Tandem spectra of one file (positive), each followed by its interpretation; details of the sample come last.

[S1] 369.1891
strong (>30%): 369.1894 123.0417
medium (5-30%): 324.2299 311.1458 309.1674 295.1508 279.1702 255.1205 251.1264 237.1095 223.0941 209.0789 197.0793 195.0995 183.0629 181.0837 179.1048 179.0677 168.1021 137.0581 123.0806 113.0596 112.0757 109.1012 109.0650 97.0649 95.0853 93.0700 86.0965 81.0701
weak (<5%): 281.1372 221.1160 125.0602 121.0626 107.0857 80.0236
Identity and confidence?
Mass differences fit C2H4O2 to 309.1674. Fragments with one fitting formula: 125.0602 C7H9O2+, 123.0806 C8H11O+, 109.1012 C8H13+, 109.0650 C7H9O+, 107.0857 C8H11+, 97.0649 C6H9O+, 95.0853 C7H11+, 93.0700 C7H9+, 86.0965 C5H12N+, 81.0701 C6H9+, 80.0236 C3H2N3+. RT = 13.6 min

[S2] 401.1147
strong (>30%): 303.1370 [C13H23N2O4S+ (loss of H3PO4)]
medium (5-30%): 261.1267 201.0694 [C8H13N2O2S+] 184.0970 [C9H14NO3+] 175.0538 [C6H11N2O2S+] 159.0589 [C6H11N2OS+] 142.0864 [C7H12NO2+] 132.0479 [C5H10NOS+] 124.0759 [C7H10NO+] 103.0213 [C4H7OS+] 99.0554 [C4H7N2O+] 88.0217 [C3H6NS+]
weak (<5%): 401.1129 [C13H26N2O8PS+ (precursor)] 285.1273 243.1160 191.0851 183.0423 174.0587 [C7H12NO2S+] 166.0866 158.0275 141.0659 130.0865 125.0708 120.0479 115.0502 114.0373 [C5H8NS+] 113.0598 112.0758 100.0393 98.9840 95.0493 86.0965 85.0650 84.0446 78.0374 72.0448
What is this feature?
[M+H]+ of C13H25N2O8PS; a weak lead is S-acetylphosphopantotheine, CC(=O)SCCNC(=O)CCNC(=O)C(O)C(C)(C)COP(=O)(O)O or something close to it. Class: Carboxylic acids and derivatives. RT = 15.5 min.
Ranked candidates for C13H25N2O8PS [M+H]+: 41% S-acetylphosphopantotheine, CC(=O)SCCNC(=O)CCNC(=O)C(O)C(C)(C)COP(=O)(O)O | 59% something else

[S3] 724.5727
strong (>30%): 262.2530 [C18H32N+]
medium (5-30%): 546.5253 [C36H68NO2+ (loss of C6H10O6)] 544.5093 [C36H66NO2+ (loss of C6H12O6)] 280.2632 [C18H34NO+] 250.2531 [C17H32N+] 95.0856 [C7H11+] 94.0652 [C6H8N+] 93.0700 [C7H9+] 81.0701 [C6H9+] 79.0545 [C6H7+]
weak (<5%): 724.5734 [C42H78NO8+ (precursor)] 562.5198 532.5088 447.3470 300.2890 245.2265 [C18H29+] 233.2266 147.1170 135.1168 133.1013 122.0965 121.1013 [C9H13+] 119.0856 [C9H11+] 109.1013 108.0810 107.0856 105.0700 97.1013 96.0809 [C6H10N+] 95.0731 91.0543 [C7H7+] 85.0286 83.0857 82.0654 80.0497 70.0655
What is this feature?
Probably HexCer 36:3;O2, C42H77NO8, as [M+H]+. RT = 13.1 min

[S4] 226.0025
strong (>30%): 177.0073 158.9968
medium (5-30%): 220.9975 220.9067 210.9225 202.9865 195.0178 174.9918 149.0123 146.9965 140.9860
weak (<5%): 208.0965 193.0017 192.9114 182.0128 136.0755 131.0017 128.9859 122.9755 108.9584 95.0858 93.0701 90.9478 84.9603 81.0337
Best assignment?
Likely metal adduct ion. RT = 16.0 min

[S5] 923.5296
strong (>30%): 645.2316 [C35H34N4NaO7+] 551.2068
medium (5-30%): 723.9034 627.2233 [C35H32N4NaO6+] 595.1956 [C34H28N4NaO5+] 569.2125 174.9620 91.9258
weak (<5%): 240.9843 111.0929
What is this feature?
Ion formula probably C55H72N4NaO7+. This scan alone may not settle the call. RT = 15.4 min

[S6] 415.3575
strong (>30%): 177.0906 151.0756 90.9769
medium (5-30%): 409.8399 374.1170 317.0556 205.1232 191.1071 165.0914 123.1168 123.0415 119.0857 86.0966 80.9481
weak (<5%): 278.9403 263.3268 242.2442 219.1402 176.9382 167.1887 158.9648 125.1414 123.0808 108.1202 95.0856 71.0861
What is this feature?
Fragments with one fitting formula: 123.1168 C9H15+, 119.0857 C9H11+, 86.0966 C5H12N+. RT = 15.5 min

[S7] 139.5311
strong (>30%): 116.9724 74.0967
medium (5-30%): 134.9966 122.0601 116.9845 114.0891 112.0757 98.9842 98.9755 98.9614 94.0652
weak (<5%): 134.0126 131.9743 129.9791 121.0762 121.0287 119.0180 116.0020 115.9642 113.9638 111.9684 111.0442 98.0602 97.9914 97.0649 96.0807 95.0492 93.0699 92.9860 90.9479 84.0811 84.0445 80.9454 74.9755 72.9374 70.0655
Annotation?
No confident match or formula. RT = 15.7 min

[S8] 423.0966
strong (>30%): 423.0966 [C13H25N2NaO8PS+ (precursor)] 325.1194 [C13H22N2NaO4S+ (loss of H3PO4)]
medium (5-30%): 343.1305 [C13H24N2NaO5S+ (loss of HPO3)] 303.1370 295.1096 269.0567 213.0672 159.0588 [C6H11N2OS+] 142.0864 [C7H12NO2+] 99.0554 [C4H7N2O+]
weak (<5%): 405.0890 292.1053 251.0222 239.0461 223.0517 223.0136 205.0235 205.0036 201.0692 [C8H13N2O2S+] 184.0966 [C9H14NO3+] 177.0068 175.0538 [C6H11N2O2S+] 174.0584 162.9913 161.0126 143.0015 141.0661 134.9965 132.0477 [C5H10NOS+] 130.0863 124.0754 114.0374 103.0212 [C4H7OS+] 88.0215 [C3H6NS+] 84.0446 72.0447
What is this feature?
Tentatively S-acetylphosphopantotheine, CC(=O)SCCNC(=O)CCNC(=O)C(O)C(C)(C)COP(=O)(O)O (C13H25N2O8PS, [M+Na]+). RT = 15.6 min.
Ranked candidates for C13H25N2O8PS [M+Na]+: 70% S-acetylphosphopantotheine, CC(=O)SCCNC(=O)CCNC(=O)C(O)C(C)(C)COP(=O)(O)O | 30% something else

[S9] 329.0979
strong (>30%): 329.0982 [C13H17N2O8+ (precursor)] 312.0711 [C13H14NO8+ (loss of NH3)] 285.0547 266.0655 [C12H12NO6+ (loss of CH5NO2)] 261.0539 259.0753 230.0483 84.0447 [C4H6NO+]
medium (5-30%): 303.0646 287.9571 285.0847 [C12H15NO7+•] 282.9956 279.0662 268.0807 [C12H14NO6+ (loss of CH3NO2)] 255.1208 248.0594 241.0502 238.0718 [C11H12NO5+ (loss of C2H5NO3)] 213.0547 200.0555 [C8H10NO5+ (loss of C5H7NO3)] 199.0243 [C8H7O6+ (loss of C5H10N2O2)] 183.0627 177.0080 160.0280 157.0608 [C6H9N2O3+ (loss of C7H8O5)] 154.0508 [C7H8NO3+ (loss of C6H9NO5)] 153.0185 [C7H5O4+ (loss of C6H12N2O4)] 139.0392 [C7H7O3+ (loss of C6H10N2O5)] 137.0584 134.0125 130.0654 [C9H8N+ (loss of C4H9NO8)] 130.0501 [C5H8NO3+ (loss of C8H9NO5)] 123.0420 116.0020 114.0552 [C5H8NO2+] 85.0286 [C4H5O2+]
Annotation?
Ion formula probably C13H17N2O8+. RT = 15.6 min

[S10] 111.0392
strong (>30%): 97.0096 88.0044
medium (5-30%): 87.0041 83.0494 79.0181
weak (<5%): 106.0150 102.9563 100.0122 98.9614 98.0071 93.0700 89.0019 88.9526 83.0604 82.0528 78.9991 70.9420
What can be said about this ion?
No confident match or formula. RT = 15.7 min

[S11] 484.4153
strong (>30%): 484.4152 [C32H54NO2+ (precursor)]
medium (5-30%): 452.3898 [C31H50NO+ (loss of CH4O)] 164.1071 [C10H14NO+] 95.0857 [C7H11+]
weak (<5%): 365.3343 328.0860 232.0349 222.7783 186.7772 176.1074 [C11H14NO+] 147.1174 [C11H15+] 140.9953 109.1015 [C8H13+] 83.0858 [C6H11+]
What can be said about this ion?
Ion formula probably C32H54NO2+. RT = 14.4 min.
Ranked candidates for C32H53NO2 [M+H]+: 13% CCCCCCCCCCCCCCC(C(=O)CN)c1ccc(C23CCC(OC)(CC2)CC3)cc1 | 3% CCC1C(OC(C)=O)C2C3CCC(C(C)CCCCCC#N)C3(C)CCC2C2(C)CCC(C)CC12 | 84% something else

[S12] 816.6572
strong (>30%): 636.5944 [C40H78NO4+ (loss of C6H12O6)] 262.2531 [C18H32N+]
medium (5-30%): 654.6095 618.5817 [C40H76NO3+ (loss of C6H14O7)] 356.3492 298.2740 [C18H36NO2+] 284.7787 280.2620 124.0251 [C2H6NO5+] 121.1014 [C9H13+] 95.0857 [C7H11+] 93.0702 [C7H9+] 85.1014 [C6H13+] 83.0857 [C6H11+] 81.0701 [C6H9+] 79.0545 [C6H7+] 76.0922
What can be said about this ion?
Tentatively the lipid HexCer 40:1;O4 (C46H89NO10, [M+H]+). RT = 15.0 min

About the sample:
Species: Solanum lycopersicum
MS platform: Q Exactive
Preparation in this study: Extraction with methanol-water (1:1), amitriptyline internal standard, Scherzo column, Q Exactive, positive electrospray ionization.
Material: Seed
Extract: methanol-water (1:1)
Method: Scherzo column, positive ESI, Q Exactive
Dataset: Tomato Endophyte Positive Mode
